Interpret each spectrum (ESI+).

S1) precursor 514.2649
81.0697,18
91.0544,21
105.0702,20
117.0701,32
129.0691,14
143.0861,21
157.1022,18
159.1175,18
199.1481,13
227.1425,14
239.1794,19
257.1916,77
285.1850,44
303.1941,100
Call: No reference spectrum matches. No confident formula. By mass alone: 143.0861 C11H11+, 117.0701 C9H9+, 105.0702 C8H9+, 91.0544 C7H7+, 81.0697 C6H9+. Possible markers: 91.0544 (benzyl or tropylium). Eluted at 509 s.

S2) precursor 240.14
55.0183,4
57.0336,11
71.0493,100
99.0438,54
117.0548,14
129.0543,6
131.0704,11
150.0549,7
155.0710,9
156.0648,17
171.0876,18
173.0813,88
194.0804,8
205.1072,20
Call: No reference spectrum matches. No confident formula. By mass alone: 71.0493 C4H7O+, 57.0336 C3H5O+. Eluted at 517 s.

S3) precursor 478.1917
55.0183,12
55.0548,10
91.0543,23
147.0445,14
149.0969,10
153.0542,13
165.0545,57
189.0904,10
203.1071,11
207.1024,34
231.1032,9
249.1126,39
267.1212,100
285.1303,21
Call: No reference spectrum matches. No confident formula. By mass alone: 153.0542 C8H9O3+, 91.0543 C7H7+, 55.0183 C3H3O+. Possible markers: 91.0543 (benzyl or tropylium). Eluted at 507 s.

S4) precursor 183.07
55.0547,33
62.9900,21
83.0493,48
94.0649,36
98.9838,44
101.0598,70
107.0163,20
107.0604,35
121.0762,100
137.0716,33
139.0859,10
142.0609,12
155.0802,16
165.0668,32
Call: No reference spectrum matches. No confident formula. By mass alone: 121.0762 C7H9N2+, 107.0604 C6H7N2+, 94.0649 C6H8N+, 55.0547 C4H7+. Eluted at 520 s.

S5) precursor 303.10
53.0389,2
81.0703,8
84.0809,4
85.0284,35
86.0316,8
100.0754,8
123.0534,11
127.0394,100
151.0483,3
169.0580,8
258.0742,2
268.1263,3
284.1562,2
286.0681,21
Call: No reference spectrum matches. No confident formula. By mass alone: 127.0394 C6H7O3+, 100.0754 C5H10NO+, 85.0284 C4H5O2+, 81.0703 C6H9+. Eluted at 510 s.

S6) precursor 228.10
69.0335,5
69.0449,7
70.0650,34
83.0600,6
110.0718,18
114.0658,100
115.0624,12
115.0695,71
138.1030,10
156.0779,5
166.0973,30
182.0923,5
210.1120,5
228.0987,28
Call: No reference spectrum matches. No confident formula. By mass alone: 138.1030 C7H12N3+, 110.0718 C5H8N3+, 83.0600 C4H7N2+, 70.0650 C4H8N+, 69.0449 C3H5N2+. Possible markers: 110.0718 (histidine immonium), 70.0650 (proline immonium). Eluted at 521 s.

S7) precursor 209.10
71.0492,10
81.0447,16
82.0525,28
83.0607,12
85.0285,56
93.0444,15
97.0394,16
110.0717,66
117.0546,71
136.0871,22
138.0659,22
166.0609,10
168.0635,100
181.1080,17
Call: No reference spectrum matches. No confident formula. By mass alone: 136.0871 C7H10N3+, 117.0546 C5H9O3+, 110.0717 C5H8N3+, 97.0394 C4H5N2O+, 83.0607 C4H7N2+, 81.0447 C4H5N2+, 71.0492 C4H7O+. Possible markers: 110.0717 (histidine immonium). Eluted at 518 s.

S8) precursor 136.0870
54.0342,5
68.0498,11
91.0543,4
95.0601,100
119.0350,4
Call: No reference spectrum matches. No confident formula. By mass alone: 95.0601 C5H7N2+, 68.0498 C4H6N+. Eluted at 520 s.

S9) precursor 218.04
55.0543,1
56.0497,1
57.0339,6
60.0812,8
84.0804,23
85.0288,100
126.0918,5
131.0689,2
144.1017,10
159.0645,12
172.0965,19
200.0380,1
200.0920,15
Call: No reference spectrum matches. No confident formula. Eluted at 513 s.

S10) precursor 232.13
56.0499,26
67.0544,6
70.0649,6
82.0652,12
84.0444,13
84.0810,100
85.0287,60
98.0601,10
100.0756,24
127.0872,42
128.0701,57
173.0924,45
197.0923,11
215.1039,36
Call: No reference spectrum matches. No confident formula. By mass alone: 173.0924 C7H13N2O3+, 100.0756 C5H10NO+, 98.0601 C5H8NO+, 85.0287 C4H5O2+, 84.0810 C5H10N+, 84.0444 C4H6NO+, 82.0652 C5H8N+, 70.0649 C4H8N+, 67.0544 C5H7+, 56.0499 C3H6N+. Possible markers: 84.0810 (lysine or pipecolate immonium). Eluted at 513 s.

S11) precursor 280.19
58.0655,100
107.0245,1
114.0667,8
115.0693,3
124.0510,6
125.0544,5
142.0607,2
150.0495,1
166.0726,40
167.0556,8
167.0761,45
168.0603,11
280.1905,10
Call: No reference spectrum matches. No confident formula. By mass alone: 166.0726 C6H8N5O+, 58.0655 C3H8N+. Eluted at 531 s.

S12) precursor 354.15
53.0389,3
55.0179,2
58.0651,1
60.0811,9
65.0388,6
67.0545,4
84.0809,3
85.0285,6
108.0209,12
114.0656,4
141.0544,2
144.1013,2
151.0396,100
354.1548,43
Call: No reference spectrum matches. No confident formula. By mass alone: 85.0285 C4H5O2+, 65.0388 C5H5+, 60.0811 C3H10N+. Eluted at 526 s.

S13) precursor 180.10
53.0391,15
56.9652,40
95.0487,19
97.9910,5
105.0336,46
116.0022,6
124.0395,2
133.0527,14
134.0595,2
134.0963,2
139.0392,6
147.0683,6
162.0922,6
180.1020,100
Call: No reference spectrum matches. No confident formula. By mass alone: 134.0963 C9H12N+, 95.0487 C6H7O+, 53.0391 C4H5+. Eluted at 509 s.

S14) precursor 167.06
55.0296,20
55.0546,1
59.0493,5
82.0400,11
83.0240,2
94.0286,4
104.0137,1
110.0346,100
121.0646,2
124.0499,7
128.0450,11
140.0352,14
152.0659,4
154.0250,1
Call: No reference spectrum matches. No confident formula. Eluted at 499 s.

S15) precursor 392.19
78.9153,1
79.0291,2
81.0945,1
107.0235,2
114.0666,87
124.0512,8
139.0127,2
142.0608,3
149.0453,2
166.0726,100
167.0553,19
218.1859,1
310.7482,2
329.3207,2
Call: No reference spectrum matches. No confident formula. By mass alone: 166.0726 C6H8N5O+, 114.0666 C4H8N3O+. Eluted at 531 s.

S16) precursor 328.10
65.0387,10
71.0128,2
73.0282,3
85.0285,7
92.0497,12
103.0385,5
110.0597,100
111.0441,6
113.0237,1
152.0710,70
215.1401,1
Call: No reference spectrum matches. No confident formula. By mass alone: 152.0710 C8H10NO2+, 111.0441 C6H7O2+, 110.0597 C6H8NO+, 92.0497 C6H6N+, 85.0285 C4H5O2+, 65.0387 C5H5+. Eluted at 522 s.

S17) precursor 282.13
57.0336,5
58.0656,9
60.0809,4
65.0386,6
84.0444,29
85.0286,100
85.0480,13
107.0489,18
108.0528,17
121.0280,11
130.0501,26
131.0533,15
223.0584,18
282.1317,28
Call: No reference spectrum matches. No confident formula. By mass alone: 130.0501 C5H8NO3+, 85.0286 C4H5O2+, 84.0444 C4H6NO+, 65.0386 C5H5+, 58.0656 C3H8N+. Possible markers: 85.0286 (the acylcarnitine marker), 84.0444 (glutamate or glutamine fragment). Eluted at 512 s.

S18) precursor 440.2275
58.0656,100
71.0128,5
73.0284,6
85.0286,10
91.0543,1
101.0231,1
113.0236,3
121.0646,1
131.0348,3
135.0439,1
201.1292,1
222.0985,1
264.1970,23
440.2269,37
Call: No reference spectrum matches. No confident formula. By mass alone: 85.0286 C4H5O2+, 73.0284 C3H5O2+, 58.0656 C3H8N+. Eluted at 500 s.

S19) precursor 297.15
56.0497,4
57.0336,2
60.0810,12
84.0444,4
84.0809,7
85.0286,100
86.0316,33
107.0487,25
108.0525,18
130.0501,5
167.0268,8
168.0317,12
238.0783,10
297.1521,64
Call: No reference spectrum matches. No confident formula. By mass alone: 107.0487 C7H7O+, 85.0286 C4H5O2+, 84.0809 C5H10N+, 60.0810 C3H10N+. Possible markers: 85.0286 (the acylcarnitine marker). Eluted at 510 s.

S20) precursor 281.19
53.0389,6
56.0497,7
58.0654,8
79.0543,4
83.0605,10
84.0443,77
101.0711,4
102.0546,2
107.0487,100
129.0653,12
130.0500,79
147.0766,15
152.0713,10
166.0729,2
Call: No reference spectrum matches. No confident formula. By mass alone: 107.0487 C7H7O+, 58.0654 C3H8N+, 56.0497 C3H6N+, 53.0389 C4H5+. Eluted at 532 s.

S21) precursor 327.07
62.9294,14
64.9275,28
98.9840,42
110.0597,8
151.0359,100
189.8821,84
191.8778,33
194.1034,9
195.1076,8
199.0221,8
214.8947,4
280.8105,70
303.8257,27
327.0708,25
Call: Likely inorganic or metal-containing ion. Eluted at 510 s.

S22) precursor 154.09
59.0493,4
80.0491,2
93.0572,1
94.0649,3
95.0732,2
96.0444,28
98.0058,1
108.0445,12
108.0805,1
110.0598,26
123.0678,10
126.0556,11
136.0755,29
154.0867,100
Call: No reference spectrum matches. No confident formula. Eluted at 517 s.

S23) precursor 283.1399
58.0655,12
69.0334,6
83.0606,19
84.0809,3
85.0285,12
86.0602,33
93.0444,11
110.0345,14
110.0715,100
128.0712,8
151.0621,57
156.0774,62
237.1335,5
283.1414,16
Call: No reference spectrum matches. No confident formula. By mass alone: 110.0715 C5H8N3+, 110.0345 C4H4N3O+, 93.0444 C5H5N2+, 86.0602 C4H8NO+, 85.0285 C4H5O2+, 83.0606 C4H7N2+, 69.0334 C4H5O+, 58.0655 C3H8N+. Possible markers: 110.0715 (histidine immonium). Eluted at 509 s.

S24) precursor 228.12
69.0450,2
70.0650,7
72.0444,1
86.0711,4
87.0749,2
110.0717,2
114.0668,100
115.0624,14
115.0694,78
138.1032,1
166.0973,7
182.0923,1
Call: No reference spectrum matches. No confident formula. By mass alone: 166.0973 C8H12N3O+, 70.0650 C4H8N+. Eluted at 523 s.

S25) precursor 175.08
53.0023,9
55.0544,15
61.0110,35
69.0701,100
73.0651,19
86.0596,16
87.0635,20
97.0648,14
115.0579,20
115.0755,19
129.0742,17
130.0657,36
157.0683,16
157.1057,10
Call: Best ion formula, uncertain: C7H12NO4+. The selected precursor is its M+1 isotope peak. Eluted at 516 s.

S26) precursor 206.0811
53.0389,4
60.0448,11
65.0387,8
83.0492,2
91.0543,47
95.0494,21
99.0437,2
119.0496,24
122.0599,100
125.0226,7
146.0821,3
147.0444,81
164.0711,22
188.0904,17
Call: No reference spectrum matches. No confident formula. By mass alone: 122.0599 C7H8NO+, 95.0494 C6H7O+, 91.0543 C7H7+, 65.0387 C5H5+, 60.0448 C2H6NO+. Possible markers: 91.0543 (benzyl or tropylium). Eluted at 523 s.

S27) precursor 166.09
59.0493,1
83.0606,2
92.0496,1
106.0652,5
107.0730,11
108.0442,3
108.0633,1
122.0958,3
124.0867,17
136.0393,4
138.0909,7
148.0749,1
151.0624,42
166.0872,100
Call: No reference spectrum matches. No confident formula. Eluted at 503 s.

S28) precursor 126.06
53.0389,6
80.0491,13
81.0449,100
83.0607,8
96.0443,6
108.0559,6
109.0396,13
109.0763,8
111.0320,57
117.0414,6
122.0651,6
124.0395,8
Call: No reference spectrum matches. No confident formula. Eluted at 526 s.

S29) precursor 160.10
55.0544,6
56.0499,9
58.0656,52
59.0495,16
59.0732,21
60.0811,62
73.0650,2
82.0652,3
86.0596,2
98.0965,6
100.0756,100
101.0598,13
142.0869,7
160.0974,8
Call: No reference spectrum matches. No confident formula. Eluted at 501 s.

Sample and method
Source: Homo sapiens
Mass spectrometer: Q Exactive
Material: urine
Extract: chloroform/methanol/water (1:3:1)
Method: pHILIC, Q Exactive, positive mode MS/MS
Smoking: ExSmoker
Clinical group: resistant hypertension patients
Data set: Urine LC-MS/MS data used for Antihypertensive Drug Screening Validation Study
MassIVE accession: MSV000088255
